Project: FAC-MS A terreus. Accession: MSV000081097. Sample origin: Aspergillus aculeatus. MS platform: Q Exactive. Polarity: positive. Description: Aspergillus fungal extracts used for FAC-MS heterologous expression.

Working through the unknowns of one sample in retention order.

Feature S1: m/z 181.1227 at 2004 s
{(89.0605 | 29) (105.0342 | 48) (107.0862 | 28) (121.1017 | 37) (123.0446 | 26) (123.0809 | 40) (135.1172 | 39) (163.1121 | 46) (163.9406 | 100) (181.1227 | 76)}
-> Small ions: 123.0809 C8H11O+, 123.0446 C7H7O2+, 121.1017 C9H13+, 107.0862 C8H11+, 89.0605 C4H9O2+. Commonly read as 89.0605 (polyethylene glycol unit), though other structures fit.

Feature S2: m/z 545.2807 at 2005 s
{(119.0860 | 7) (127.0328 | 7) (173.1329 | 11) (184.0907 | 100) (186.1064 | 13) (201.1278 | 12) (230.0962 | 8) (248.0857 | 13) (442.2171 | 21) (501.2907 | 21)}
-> Small ions: 119.0860 C9H11+.

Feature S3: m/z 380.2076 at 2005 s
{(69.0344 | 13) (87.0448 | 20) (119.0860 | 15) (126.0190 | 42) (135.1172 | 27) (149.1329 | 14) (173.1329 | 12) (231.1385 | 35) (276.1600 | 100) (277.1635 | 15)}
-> Small ions: 149.1329 C11H17+, 126.0190 C5H4NO3+, 119.0860 C9H11+, 87.0448 C4H7O2+, 69.0344 C4H5O+.

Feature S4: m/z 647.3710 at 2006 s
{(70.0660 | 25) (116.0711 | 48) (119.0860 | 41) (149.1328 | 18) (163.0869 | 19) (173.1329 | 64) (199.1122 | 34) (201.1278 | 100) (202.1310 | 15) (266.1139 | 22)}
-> Small ions: 149.1328 C11H17+, 119.0860 C9H11+, 116.0711 C5H10NO2+, 70.0660 C4H8N+. Commonly read as 70.0660 (proline immonium), though other structures fit.

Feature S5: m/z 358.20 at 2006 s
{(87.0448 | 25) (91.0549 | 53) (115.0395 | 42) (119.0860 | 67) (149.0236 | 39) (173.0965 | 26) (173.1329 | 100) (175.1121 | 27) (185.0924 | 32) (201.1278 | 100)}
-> Small ions: 119.0860 C9H11+, 115.0395 C5H7O3+, 91.0549 C7H7+, 87.0448 C4H7O2+. Commonly read as 91.0549 (benzyl or tropylium), though other structures fit.

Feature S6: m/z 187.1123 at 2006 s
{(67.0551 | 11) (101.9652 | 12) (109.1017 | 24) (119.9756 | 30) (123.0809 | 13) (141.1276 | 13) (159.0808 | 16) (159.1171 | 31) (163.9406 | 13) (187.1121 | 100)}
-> Small ions: 159.1171 C12H15+, 109.1017 C8H13+, 67.0551 C5H7+.

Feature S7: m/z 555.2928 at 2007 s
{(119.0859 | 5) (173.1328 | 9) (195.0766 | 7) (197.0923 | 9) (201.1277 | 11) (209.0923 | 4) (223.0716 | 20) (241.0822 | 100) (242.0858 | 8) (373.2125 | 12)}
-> Small ions: 119.0859 C9H11+.

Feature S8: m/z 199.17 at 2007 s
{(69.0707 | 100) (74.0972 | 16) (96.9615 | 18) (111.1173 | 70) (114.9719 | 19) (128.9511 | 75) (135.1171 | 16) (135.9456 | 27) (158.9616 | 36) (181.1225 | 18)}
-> Small ions: 111.1173 C8H15+, 69.0707 C5H9+.

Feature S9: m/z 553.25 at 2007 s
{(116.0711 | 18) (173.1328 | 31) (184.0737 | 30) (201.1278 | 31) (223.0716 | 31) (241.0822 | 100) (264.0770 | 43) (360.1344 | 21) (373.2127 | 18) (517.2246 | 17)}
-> Small ions: 116.0711 C5H10NO2+.

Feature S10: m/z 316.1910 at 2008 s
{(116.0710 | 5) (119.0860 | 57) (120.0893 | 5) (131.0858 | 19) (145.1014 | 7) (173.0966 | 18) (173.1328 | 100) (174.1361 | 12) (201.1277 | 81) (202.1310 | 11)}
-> Small ions: 145.1014 C11H13+, 131.0858 C10H11+, 119.0860 C9H11+, 116.0710 C5H10NO2+.

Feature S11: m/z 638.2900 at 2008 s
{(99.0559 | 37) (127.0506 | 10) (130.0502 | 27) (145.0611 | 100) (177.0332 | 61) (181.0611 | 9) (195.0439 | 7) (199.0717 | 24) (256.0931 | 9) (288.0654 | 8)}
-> Small ions: 145.0611 C5H9N2O3+, 130.0502 C5H8NO3+, 127.0506 C5H7N2O2+, 99.0559 C4H7N2O+.

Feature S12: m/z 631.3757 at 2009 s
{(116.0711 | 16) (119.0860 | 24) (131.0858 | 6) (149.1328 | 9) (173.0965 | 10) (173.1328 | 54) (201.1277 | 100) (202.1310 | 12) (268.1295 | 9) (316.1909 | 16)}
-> Small ions: 149.1328 C11H17+, 131.0858 C10H11+, 119.0860 C9H11+, 116.0711 C5H10NO2+.

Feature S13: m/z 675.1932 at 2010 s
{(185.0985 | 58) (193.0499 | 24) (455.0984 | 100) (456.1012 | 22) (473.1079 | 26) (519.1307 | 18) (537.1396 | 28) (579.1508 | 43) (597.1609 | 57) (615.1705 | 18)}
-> Unassigned.

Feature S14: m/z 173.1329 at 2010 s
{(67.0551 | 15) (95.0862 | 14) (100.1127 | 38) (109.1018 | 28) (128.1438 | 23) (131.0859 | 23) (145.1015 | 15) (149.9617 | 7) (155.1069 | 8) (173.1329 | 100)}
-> Small ions: 145.1015 C11H13+, 131.0859 C10H11+, 95.0862 C7H11+, 67.0551 C5H7+.

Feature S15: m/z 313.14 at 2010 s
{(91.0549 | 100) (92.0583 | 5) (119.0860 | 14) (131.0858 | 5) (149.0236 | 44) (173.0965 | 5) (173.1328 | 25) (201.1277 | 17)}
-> Small ions: 131.0858 C10H11+, 119.0860 C9H11+, 91.0549 C7H7+. Commonly read as 91.0549 (benzyl or tropylium), though other structures fit.

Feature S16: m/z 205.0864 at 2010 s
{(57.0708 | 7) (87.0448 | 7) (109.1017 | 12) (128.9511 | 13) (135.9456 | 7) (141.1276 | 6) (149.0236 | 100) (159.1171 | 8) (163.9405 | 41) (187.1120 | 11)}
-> Small ions: 87.0448 C4H7O2+, 57.0708 C4H9+.

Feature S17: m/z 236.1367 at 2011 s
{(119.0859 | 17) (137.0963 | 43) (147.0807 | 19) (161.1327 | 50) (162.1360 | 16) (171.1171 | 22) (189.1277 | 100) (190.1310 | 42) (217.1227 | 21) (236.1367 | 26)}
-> C14H19O3+; most likely C14H18O3 as [M+H]+. No structure assigned. What was isolated is the M+1 isotope of that ion.

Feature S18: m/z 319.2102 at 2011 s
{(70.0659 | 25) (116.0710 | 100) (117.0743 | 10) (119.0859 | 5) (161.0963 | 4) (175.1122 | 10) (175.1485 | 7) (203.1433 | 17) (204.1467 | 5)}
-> Small ions: 116.0710 C5H10NO2+, 70.0659 C4H8N+. Commonly read as 70.0659 (proline immonium), though other structures fit.

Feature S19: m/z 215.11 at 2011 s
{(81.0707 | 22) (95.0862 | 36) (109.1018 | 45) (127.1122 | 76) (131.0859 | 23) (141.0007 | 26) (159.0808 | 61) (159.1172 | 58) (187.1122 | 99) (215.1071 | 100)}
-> Small ions: 127.1122 C8H15O+, 109.1018 C8H13+, 95.0862 C7H11+, 81.0707 C6H9+.

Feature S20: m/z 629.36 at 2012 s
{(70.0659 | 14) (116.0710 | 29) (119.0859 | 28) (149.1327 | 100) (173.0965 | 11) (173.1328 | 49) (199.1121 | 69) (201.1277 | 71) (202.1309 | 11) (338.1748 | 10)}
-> Small ions: 149.1327 C11H17+, 119.0859 C9H11+, 116.0710 C5H10NO2+, 70.0659 C4H8N+.

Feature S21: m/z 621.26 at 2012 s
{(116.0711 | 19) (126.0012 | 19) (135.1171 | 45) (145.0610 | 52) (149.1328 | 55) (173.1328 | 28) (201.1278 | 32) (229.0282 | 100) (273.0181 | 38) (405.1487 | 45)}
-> Small ions: 149.1328 C11H17+, 145.0610 C5H9N2O3+, 116.0711 C5H10NO2+.

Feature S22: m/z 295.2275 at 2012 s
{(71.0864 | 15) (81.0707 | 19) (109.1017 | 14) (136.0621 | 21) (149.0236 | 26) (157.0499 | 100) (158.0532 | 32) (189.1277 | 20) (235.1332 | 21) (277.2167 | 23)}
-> Small ions: 109.1017 C8H13+, 81.0707 C6H9+, 71.0864 C5H11+.

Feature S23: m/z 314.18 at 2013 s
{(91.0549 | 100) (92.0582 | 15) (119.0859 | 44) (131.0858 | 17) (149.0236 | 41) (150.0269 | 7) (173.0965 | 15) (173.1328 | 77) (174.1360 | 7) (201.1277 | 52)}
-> Small ions: 119.0859 C9H11+, 91.0549 C7H7+. Commonly read as 91.0549 (benzyl or tropylium), though other structures fit.

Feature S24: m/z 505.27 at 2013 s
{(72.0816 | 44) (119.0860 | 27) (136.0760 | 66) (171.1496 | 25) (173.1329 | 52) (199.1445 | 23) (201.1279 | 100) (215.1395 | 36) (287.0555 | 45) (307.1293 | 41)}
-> Small ions: 119.0860 C9H11+, 72.0816 C4H10N+.

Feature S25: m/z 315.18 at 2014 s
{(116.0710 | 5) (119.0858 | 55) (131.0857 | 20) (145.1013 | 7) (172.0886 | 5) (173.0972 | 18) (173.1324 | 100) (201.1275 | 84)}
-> Small ions: 119.0858 C9H11+.

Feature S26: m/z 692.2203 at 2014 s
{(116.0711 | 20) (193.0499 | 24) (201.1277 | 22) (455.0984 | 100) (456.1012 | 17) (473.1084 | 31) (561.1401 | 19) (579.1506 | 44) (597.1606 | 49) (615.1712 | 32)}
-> Small ions: 116.0711 C5H10NO2+.

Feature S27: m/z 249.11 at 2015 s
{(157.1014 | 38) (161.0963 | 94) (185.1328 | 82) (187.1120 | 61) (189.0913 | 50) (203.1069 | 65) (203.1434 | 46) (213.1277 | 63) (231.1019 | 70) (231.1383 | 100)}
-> No confident match or formula.

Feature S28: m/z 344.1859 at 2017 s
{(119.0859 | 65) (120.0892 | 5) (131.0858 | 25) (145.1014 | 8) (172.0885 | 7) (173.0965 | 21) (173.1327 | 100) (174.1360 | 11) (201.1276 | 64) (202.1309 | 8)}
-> Small ions: 145.1014 C11H13+, 131.0858 C10H11+, 119.0859 C9H11+.

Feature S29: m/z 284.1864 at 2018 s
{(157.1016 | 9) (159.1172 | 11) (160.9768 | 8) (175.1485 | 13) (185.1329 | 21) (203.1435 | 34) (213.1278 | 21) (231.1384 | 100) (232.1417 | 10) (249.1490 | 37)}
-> Unassigned.

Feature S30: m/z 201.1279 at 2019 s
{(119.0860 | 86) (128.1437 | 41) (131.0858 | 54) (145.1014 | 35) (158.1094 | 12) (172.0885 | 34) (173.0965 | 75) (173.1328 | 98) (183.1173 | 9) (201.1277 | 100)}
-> Small ions: 145.1014 C11H13+, 131.0858 C10H11+, 128.1437 C8H18N+, 119.0860 C9H11+.

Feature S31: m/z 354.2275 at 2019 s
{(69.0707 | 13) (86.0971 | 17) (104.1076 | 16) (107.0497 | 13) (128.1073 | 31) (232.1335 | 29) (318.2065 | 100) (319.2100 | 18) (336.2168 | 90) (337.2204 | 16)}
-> Small ions: 128.1073 C7H14NO+, 107.0497 C7H7O+, 104.1076 C5H14NO+, 86.0971 C5H12N+, 69.0707 C5H9+. Commonly read as 104.1076 (choline), 86.0971 (leucine or isoleucine immonium), though other structures fit.

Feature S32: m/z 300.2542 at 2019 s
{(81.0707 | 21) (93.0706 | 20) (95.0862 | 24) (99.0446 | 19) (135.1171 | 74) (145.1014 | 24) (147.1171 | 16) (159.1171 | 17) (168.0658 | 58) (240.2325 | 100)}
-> Small ions: 99.0446 C5H7O2+, 95.0862 C7H11+, 93.0706 C7H9+, 81.0707 C6H9+.

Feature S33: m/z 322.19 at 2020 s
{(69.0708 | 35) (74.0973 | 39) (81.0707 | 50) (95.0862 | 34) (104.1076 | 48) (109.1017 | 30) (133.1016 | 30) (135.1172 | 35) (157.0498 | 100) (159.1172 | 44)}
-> Small ions: 159.1172 C12H15+, 133.1016 C10H13+, 109.1017 C8H13+, 104.1076 C5H14NO+, 95.0862 C7H11+, 81.0707 C6H9+, 74.0973 C4H12N+, 69.0708 C5H9+. Commonly read as 104.1076 (choline), though other structures fit.

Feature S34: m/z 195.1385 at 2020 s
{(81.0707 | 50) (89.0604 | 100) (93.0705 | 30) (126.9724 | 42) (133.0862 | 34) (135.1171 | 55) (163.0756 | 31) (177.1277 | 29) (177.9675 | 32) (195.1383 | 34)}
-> Small ions: 93.0705 C7H9+, 89.0604 C4H9O2+, 81.0707 C6H9+. Commonly read as 89.0604 (polyethylene glycol unit), though other structures fit.
